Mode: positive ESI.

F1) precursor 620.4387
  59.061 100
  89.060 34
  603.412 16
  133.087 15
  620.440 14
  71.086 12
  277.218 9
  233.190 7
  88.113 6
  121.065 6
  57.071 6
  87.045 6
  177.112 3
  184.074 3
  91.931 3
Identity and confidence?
Composition C32H62NO10+; not identified further. Some main peaks are unassigned, so the spectrum may be mixed. Elutes at 174 s.

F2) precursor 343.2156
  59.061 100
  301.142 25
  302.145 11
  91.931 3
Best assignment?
Low-mass fragments fit 59.061 C2H7N2+. Ranked ion formulas (unconfirmed): C24H27N2+ 0.18. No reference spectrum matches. Elutes at 174 s.

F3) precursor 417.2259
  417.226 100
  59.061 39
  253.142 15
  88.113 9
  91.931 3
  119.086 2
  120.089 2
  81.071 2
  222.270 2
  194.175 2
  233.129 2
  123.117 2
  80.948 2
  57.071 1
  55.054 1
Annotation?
Low-mass fragments fit 119.086 C9H11+, 88.113 C5H14N+, 81.071 C6H9+, 59.061 C2H7N2+. No formula scored well. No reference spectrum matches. Elutes at 175 s.

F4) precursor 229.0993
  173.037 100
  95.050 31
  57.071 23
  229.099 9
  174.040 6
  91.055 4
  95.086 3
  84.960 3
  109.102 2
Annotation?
Likely formula C11H17O3P ([M+H]+, ion C11H18O3P+). Estimated probability 0.85. Elutes at 175 s.
Candidates for C11H17O3P [M+H]+, with the chance of each: (4-tert-butylphenoxy)-methylphosphinic acid, CC(C)(C)c1ccc(OP(C)(=O)O)cc1 10% | [butoxy(methyl)phosphoryl]oxybenzene, CCCCOP(C)(=O)Oc1ccccc1 5% | none of these 85%
Peaks: 57.071: C4H9+ | 91.055: C7H7+ | 173.037: C7H10O3P+ loss of C4H8 | 229.099: C11H18O3P+ (precursor)

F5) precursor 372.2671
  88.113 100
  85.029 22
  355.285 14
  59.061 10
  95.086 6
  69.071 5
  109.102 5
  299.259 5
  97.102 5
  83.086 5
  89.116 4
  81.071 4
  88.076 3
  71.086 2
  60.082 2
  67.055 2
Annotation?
Low-mass fragments fit 95.086 C7H11+, 88.113 C5H14N+, 85.029 C4H5O2+, 59.061 C2H7N2+. No formula scored well. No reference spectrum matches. Elutes at 175 s.

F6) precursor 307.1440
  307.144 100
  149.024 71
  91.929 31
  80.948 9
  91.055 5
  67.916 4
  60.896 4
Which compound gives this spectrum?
Composition C15H25NaO3P+; not identified further. This ion alone may not settle the call. Elutes at 176 s.

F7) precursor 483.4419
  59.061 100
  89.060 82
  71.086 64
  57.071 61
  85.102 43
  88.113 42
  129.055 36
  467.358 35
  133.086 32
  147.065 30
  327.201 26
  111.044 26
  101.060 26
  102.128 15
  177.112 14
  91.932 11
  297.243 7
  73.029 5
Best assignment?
Likely formula C30H58O4 ([M+H]+, ion C30H59O4+). This scan alone may not settle the call. Estimated probability 0.91. Elutes at 177 s.
Candidates for C30H58O4 [M+H]+, with the chance of each: bis(10-methylundecyl) hexanedioate, CC(C)CCCCCCCCCOC(=O)CCCCC(=O)OCCCCCCCCCC(C)C 21% | didodecyl hexanedioate, CCCCCCCCCCCCOC(=O)CCCCC(=O)OCCCCCCCCCCCC 8% | bis(2-ethyldecyl) hexanedioate, CCCCCCCCC(CC)COC(=O)CCCCC(=O)OCC(CC)CCCCCCCC 4% | bis(2-butyloctyl) hexanedioate, CCCCCCC(CCCC)COC(=O)CCCCC(=O)OCC(CCCC)CCCCCC 4% | none of these 63%
Peaks: 57.071: C4H9+ | 71.086: C5H11+ | 73.029: C3H5O2+ | 85.102: C6H13+ | 101.060: C5H9O2+ | 111.044: C6H7O2+ | 129.055: C6H9O3+ | 147.065: C6H11O4+ | 297.243: C18H33O3+

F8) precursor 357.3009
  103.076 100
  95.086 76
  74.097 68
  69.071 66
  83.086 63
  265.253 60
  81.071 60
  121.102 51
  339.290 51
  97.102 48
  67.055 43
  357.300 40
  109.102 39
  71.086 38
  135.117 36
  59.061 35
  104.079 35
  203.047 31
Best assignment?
Likely formula C21H40O4 ([M+H]+, ion C21H41O4+). Estimated probability 0.98. Elutes at 177 s.
Peaks: 67.055: C5H7+ | 69.071: C5H9+ | 71.086: C5H11+ | 81.071: C6H9+ | 83.086: C6H11+ | 95.086: C7H11+ | 97.102: C7H13+ | 103.076: C5H11O2+ | 109.102: C8H13+ | 121.102: C9H13+ | 135.117: C10H15+ | 265.253: C18H33O+ loss of C3H8O3 | 339.290: C21H39O3+ loss of H2O | 357.300: C21H41O4+ (precursor)

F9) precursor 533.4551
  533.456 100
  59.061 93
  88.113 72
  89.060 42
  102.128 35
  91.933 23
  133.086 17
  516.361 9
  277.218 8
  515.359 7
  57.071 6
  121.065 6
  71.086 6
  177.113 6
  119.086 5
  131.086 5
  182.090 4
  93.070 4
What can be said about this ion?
Composition C32H62NaO4+; not identified further. This ion alone may not settle the call. Some main peaks are unassigned, so the spectrum may be mixed. Elutes at 177 s.

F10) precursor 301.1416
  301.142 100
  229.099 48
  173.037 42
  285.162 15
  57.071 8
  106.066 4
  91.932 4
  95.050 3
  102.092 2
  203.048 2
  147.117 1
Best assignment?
Best ion formula, uncertain: C16H22NaO4+. The call may need more than this one scan. Elutes at 178 s.

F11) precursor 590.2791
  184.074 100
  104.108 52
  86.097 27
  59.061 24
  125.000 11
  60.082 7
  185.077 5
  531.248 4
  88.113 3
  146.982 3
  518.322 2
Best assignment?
Low-mass fragments fit 104.108 C5H14NO+, 86.097 C5H12N+, 60.082 C3H10N+, 59.061 C2H7N2+. No formula scored well. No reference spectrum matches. Elutes at 178 s.

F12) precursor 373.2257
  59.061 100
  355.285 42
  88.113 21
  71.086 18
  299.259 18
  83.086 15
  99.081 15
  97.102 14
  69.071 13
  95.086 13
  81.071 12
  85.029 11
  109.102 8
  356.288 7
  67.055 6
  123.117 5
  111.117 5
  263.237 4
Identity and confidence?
Low-mass fragments fit 109.102 C8H13+, 97.102 C7H13+, 95.086 C7H11+, 88.113 C5H14N+, 85.029 C4H5O2+, 83.086 C6H11+, 81.071 C6H9+, 71.086 C5H11+, 69.071 C5H9+, 67.055 C5H7+, 59.061 C2H7N2+. No formula scored well. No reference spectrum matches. Elutes at 179 s.

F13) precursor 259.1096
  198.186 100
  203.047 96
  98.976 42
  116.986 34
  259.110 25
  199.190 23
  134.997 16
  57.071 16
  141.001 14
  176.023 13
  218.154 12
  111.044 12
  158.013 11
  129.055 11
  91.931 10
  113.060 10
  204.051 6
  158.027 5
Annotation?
Best ion formula, uncertain: C12H20O4P+. Elutes at 179 s.

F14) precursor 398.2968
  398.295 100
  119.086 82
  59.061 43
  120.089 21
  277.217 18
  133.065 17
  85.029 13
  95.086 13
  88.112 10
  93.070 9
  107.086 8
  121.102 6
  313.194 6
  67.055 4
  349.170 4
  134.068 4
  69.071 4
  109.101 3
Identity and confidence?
Low-mass fragments fit 121.102 C9H13+, 119.086 C9H11+, 107.086 C8H11+, 95.086 C7H11+, 93.070 C7H9+, 88.112 C5H14N+, 85.029 C4H5O2+, 59.061 C2H7N2+. No formula scored well. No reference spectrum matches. Elutes at 180 s.

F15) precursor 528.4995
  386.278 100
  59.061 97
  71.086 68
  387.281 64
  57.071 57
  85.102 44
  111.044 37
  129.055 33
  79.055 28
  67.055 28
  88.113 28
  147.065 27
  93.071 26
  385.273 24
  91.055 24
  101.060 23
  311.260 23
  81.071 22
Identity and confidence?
Composition C32H66NO4+; not identified further. Estimated probability 0.96. Elutes at 180 s.
Peaks: 57.071: C4H9+ | 67.055: C5H7+ | 71.086: C5H11+ | 79.055: C6H7+ | 81.071: C6H9+ | 85.102: C6H13+ | 91.055: C7H7+ | 93.071: C7H9+ | 101.060: C5H9O2+ | 111.044: C6H7O2+ | 129.055: C6H9O3+ | 147.065: C6H11O4+

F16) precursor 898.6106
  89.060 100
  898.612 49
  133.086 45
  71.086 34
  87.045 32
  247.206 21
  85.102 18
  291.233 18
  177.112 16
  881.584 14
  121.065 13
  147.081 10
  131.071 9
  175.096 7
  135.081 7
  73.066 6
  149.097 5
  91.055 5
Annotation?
[M+NH4]+ of C45H84O16; a weak lead is CCCCCCCCCc1ccc(OCCOCCOCCOCCOCCOCCOCCOCCOCCOCCOCCOCCOCCOCCOCCO)cc1 or something close to it. Estimated probability 0.52. Elutes at 181 s.
Candidates for C45H84O16 [M+NH4]+, with the chance of each: CCCCCCCCCc1ccc(OCCOCCOCCOCCOCCOCCOCCOCCOCCOCCOCCOCCOCCOCCOCCO)cc1 39% | CCC(C)CCC(CC)c1ccc(OCCOCCOCCOCCOCCOCCOCCOCCOCCOCCOCCOCCOCCOCCOCCO)cc1 4% | none of these 57%
Peaks: 71.086: C5H11+ | 73.066: C4H9O+ | 85.102: C6H13+ | 87.045: C4H7O2+ | 89.060: C4H9O2+ | 91.055: C7H7+ | 121.065: C8H9O+ | 131.071: C6H11O3+ | 133.086: C6H13O3+ | 135.081: C9H11O+ | 147.081: C10H11O+ | 149.097: C10H13O+ | 175.096: C8H15O4+ | 177.112: C8H17O4+ | 247.206: C17H27O+ | 291.233: C19H31O2+ | 881.584: C45H85O16+ loss of NH3 | 898.612: C45H88NO16+ (precursor)

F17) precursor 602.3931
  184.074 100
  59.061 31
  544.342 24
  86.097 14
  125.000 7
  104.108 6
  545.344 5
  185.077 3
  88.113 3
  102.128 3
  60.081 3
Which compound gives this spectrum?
Low-mass fragments fit 104.108 C5H14NO+, 86.097 C5H12N+, 59.061 C2H7N2+. No formula scored well. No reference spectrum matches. Elutes at 181 s.

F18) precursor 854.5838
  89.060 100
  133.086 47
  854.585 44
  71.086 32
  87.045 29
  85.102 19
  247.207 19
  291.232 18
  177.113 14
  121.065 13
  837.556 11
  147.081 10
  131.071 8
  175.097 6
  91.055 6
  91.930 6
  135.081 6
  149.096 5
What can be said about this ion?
[M+NH4]+ of C43H80O15; a weak lead is CCCCCCCCCc1ccc(OCCOCCOCCOCCOCCOCCOCCOCCOCCOCCOCCOCCOCCOCCO)cc1 or something close to it. Estimated probability 0.52. Elutes at 182 s.
Candidates for C43H80O15 [M+NH4]+, with the chance of each: CCCCCCCCCc1ccc(OCCOCCOCCOCCOCCOCCOCCOCCOCCOCCOCCOCCOCCOCCO)cc1 33% | CCC(C)CCC(CC)c1ccc(OCCOCCOCCOCCOCCOCCOCCOCCOCCOCCOCCOCCOCCOCCO)cc1 6% | CCCCCCC(C)(C)c1ccc(OCCOCCOCCOCCOCCOCCOCCOCCOCCOCCOCCOCCOCCOCCO)cc1 4% | none of these 57%
Peaks: 71.086: C5H11+ | 85.102: C6H13+ | 87.045: C4H7O2+ | 89.060: C4H9O2+ | 91.055: C7H7+ | 121.065: C8H9O+ | 131.071: C6H11O3+ | 133.086: C6H13O3+ | 135.081: C9H11O+ | 147.081: C10H11O+ | 149.096: C10H13O+ | 175.097: C8H15O4+ | 177.113: C8H17O4+ | 247.207: C17H27O+ | 291.232: C19H31O2+ | 837.556: C43H81O15+ loss of NH3 | 854.585: C43H84NO15+ (precursor)

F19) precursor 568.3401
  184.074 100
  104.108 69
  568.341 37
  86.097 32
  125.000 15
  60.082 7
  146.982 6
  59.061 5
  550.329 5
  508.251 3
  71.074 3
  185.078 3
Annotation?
Tentatively the lipid LPC 22:6 (C30H50NO7P, [M+H]+). Estimated probability 0.55. Elutes at 182 s.
Peaks: 60.082: C3H10N+ | 86.097: C5H12N+ | 104.108: C5H14NO+ | 125.000: C2H6O4P+ | 184.074: C5H15NO4P+ | 550.329: C30H49NO6P+ loss of H2O | 568.341: C30H51NO7P+ (precursor)

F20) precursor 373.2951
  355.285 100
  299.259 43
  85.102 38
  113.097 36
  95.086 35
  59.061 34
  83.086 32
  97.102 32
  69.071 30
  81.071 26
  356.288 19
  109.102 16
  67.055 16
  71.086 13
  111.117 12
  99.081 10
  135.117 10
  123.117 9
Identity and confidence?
Tentatively the lipid MG 18:1;O (C21H40O5, [M+H]+). Estimated probability 0.76. Elutes at 182 s.
Peaks: 67.055: C5H7+ | 69.071: C5H9+ | 71.086: C5H11+ | 81.071: C6H9+ | 83.086: C6H11+ | 85.102: C6H13+ | 95.086: C7H11+ | 97.102: C7H13+ | 99.081: C6H11O+ | 109.102: C8H13+ | 111.117: C8H15+ | 113.097: C7H13O+ | 123.117: C9H15+ | 135.117: C10H15+ | 299.259: C18H35O3+ loss of C3H6O2 | 355.285: C21H39O4+ loss of H2O

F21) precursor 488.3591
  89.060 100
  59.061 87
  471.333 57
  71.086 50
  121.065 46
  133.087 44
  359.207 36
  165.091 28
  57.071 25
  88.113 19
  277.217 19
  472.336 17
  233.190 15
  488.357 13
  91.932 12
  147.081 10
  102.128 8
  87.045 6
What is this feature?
[M+NH4]+ of C26H46O7, probably CC(C)(C)CC(C)(C)c1ccc(OCCOCCOCCOCCOCCOCCO)cc1. Estimated probability 0.77. Elutes at 183 s.
Candidates for C26H46O7 [M+NH4]+, with the chance of each: CC(C)(C)CC(C)(C)c1ccc(OCCOCCOCCOCCOCCOCCO)cc1 77% | none of these 23%
Peaks: 57.071: C4H9+ (*C(C)(C)C) | 71.086: C5H11+ (*CC(C)(C)C) | 87.045: C4H7O2+ | 121.065: C8H9O+ | 147.081: C10H11O+ | 165.091: C10H13O2+ | 233.190: C16H25O+ (*CCOc1ccc(C(C)(C)CC(C)(C)C)cc1) | 359.207: C18H31O7+ (*c1ccc(OCCOCCOCCOCCOCCOCCO)cc1) | 471.333: C26H47O7+ loss of NH3 | 488.357: C26H50NO7+ (precursor)

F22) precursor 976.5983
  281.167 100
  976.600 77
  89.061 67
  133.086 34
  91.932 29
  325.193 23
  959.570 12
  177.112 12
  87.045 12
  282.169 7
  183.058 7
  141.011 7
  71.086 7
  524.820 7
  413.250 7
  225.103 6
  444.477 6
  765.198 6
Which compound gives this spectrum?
Low-mass fragments fit 89.061 C4H9O2+, 87.045 C4H7O2+, 71.086 C5H11+. No formula scored well. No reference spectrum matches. Elutes at 184 s.

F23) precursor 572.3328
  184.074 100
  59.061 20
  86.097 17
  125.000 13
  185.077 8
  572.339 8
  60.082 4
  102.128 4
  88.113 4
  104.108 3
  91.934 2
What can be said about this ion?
Best ion formula, uncertain: C29H51NO8P+. This ion alone may not settle the call. Estimated probability 0.69. Elutes at 184 s.
Peaks: 60.082: C3H10N+ | 86.097: C5H12N+ | 125.000: C2H6O4P+ | 184.074: C5H15NO4P+ | 572.339: C29H51NO8P+ (precursor)

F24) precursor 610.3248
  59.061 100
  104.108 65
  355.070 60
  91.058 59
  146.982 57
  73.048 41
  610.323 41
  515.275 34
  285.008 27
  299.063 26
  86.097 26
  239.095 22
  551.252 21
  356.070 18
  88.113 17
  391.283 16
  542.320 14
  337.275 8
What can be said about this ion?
Neutral losses: C3H9N to 551.252. Low-mass fragments fit 104.108 C5H14NO+, 88.113 C5H14N+, 86.097 C5H12N+, 59.061 C2H7N2+. No formula scored well. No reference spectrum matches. Elutes at 184 s.

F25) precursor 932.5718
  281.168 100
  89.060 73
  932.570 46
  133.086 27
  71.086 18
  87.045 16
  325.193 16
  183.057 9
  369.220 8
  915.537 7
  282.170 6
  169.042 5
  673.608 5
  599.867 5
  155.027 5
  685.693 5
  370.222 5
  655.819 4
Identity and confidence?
Low-mass fragments fit 89.060 C4H9O2+, 87.045 C4H7O2+, 71.086 C5H11+. No formula scored well. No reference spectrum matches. Elutes at 185 s.

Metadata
Source: Homo sapiens
MS platform: Q-Exactive
Preparation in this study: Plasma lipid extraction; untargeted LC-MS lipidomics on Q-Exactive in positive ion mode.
Clinical group: early-stage lung cancer
Method: positive mode LC-MS, Q-Exactive
Material: plasma
Dataset: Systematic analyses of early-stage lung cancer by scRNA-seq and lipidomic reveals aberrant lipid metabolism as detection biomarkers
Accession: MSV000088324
